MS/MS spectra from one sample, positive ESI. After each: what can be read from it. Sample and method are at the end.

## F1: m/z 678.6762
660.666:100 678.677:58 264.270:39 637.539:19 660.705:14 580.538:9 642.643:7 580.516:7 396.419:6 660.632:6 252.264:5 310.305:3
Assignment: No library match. Formula candidates: C44H88NO3+, score 0.91. The first would be C44H87NO3 as [M+H]+. Under C44H88NO3+: fragment formulas: 660.666 C44H86NO2+, 396.419 C26H54NO+, 264.270 C18H34N+. Neutral losses: H2O to 660.666. Eluted at 560 s.

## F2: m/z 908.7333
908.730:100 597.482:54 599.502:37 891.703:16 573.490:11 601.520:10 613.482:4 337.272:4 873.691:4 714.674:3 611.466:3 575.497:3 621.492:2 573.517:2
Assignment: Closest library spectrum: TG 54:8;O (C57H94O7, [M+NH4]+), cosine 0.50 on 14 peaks; too weak to name it. Formula: undetermined. Eluted at 563 s.

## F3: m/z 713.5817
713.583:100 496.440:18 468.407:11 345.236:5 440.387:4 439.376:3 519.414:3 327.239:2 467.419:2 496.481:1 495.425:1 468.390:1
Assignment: Tentative composition C47H78NaO3+. This ion alone may not settle the call. Eluted at 565 s.

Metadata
Species: Homo sapiens
Study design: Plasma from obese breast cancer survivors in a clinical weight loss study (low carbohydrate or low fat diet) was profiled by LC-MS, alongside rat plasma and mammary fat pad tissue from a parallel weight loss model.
Sample metadata: material: plasma; method: QTOF positive mode
Data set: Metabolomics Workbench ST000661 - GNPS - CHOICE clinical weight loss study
